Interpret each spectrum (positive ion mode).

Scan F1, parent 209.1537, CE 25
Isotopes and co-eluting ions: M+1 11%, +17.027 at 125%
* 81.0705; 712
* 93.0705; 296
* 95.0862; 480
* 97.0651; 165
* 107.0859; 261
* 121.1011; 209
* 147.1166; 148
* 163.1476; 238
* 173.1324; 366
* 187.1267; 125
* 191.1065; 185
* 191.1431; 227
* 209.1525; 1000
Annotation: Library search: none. Candidate ion formulas, none certain: C13H21O2+ 0.90. Losses from the precursor: H2O to 191.1431, 2 H2O to 173.1324. Small ions: 107.0859 C8H11+, 97.0651 C6H9O+, 95.0862 C7H11+, 93.0705 C7H9+, 81.0705 C6H9+. Retention 2.9 min.

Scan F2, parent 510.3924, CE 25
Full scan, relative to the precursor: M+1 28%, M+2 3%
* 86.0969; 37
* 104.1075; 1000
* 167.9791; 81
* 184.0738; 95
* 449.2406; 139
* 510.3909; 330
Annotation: Tentatively the lipid LPC O-18:0 (C26H56NO6P, [M+H]+). Retention 3.0 min.

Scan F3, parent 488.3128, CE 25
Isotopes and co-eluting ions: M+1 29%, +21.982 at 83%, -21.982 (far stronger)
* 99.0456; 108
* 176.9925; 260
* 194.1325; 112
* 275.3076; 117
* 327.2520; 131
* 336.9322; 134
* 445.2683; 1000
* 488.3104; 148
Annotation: Tentative composition C23H48NNaO6P+. This ion alone may not settle the call. Retention 3.0 min.

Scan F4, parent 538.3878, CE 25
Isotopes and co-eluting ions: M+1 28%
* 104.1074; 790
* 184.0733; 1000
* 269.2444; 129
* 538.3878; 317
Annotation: Tentatively the lipid LPC 19:0 (C27H56NO7P, [M+H]+). Retention 3.1 min.

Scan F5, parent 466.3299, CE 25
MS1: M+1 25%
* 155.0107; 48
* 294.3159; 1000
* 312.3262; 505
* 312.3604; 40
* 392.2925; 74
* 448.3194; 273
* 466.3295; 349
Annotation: Composition C23H49NO6P+; not identified further. Retention 3.1 min.

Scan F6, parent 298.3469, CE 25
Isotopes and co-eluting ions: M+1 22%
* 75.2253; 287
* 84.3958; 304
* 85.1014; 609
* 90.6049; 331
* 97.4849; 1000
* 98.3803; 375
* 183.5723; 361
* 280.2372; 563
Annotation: Composition C20H44N+; not identified further. A better scan would help confirm this. Some main peaks are unassigned, so the spectrum may be mixed. Retention 3.2 min.

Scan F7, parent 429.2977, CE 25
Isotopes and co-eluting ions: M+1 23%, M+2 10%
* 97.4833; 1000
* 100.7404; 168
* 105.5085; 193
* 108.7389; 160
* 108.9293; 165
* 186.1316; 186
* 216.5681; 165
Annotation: Tentative composition C22H46KO5+. This ion alone may not settle the call. Some main peaks are unassigned, so the spectrum may be mixed. Retention 3.2 min.

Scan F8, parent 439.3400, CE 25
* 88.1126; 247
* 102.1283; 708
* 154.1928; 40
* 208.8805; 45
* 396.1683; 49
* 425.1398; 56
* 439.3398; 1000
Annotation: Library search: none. Formula: undetermined. Small ions: 102.1283 C6H16N+, 88.1126 C5H14N+. The spectrum may be mixed. Retention 3.3 min.

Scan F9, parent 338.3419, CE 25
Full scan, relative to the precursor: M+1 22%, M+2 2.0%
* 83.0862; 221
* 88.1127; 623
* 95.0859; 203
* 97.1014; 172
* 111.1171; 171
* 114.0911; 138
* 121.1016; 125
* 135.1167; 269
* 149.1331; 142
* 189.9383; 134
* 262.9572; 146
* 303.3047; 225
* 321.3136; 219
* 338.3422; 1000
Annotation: Probably FA 22:1 amide, C22H43NO, as [M+H]+. Retention 3.4 min.

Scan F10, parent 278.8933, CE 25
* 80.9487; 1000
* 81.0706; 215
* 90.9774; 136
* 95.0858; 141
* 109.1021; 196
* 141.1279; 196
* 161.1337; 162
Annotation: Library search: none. Formula: undetermined. The spectrum may be mixed. Retention 3.4 min.

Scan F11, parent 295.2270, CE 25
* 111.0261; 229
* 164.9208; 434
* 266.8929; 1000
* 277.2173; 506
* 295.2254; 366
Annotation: Tentative composition C18H31O3+. Some main peaks are unassigned, so the spectrum may be mixed. The spectrum may be mixed. Retention 3.4 min.

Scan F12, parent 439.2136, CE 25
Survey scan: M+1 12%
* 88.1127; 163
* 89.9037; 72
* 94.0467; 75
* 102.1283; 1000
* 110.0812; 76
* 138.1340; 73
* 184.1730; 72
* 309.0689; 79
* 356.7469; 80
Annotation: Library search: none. Formula: undetermined. Small ions: 102.1283 C6H16N+, 88.1127 C5H14N+. Retention 3.4 min.

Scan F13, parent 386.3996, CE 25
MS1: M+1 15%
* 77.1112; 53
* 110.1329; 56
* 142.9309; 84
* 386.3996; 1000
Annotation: Tentative composition C24H52NO2+. Retention 3.5 min.

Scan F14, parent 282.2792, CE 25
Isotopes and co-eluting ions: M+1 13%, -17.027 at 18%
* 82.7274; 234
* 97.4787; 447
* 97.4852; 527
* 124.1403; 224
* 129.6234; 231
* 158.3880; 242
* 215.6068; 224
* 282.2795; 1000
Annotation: Tentative composition C18H36NO+. A better scan would help confirm this. Some main peaks are unassigned, so the spectrum may be mixed. Retention 3.5 min.

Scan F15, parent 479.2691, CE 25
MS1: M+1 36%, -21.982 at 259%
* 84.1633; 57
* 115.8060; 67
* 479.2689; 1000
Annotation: Tentative composition C28H41NaO3P+. This ion alone may not settle the call. Retention 3.5 min.

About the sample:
Organism: Homo sapiens
Mass spectrometer: Thermo Q Exactive Orbitrap
Extract: methanol-chloroform lipid extraction
Material: renal cancer cells
Medium: DMEM with 10% fetal bovine serum
Strain: RCC4
Genotype: STBD1 knockdown (shSTBD1)
Method: positive ion mode
Dataset: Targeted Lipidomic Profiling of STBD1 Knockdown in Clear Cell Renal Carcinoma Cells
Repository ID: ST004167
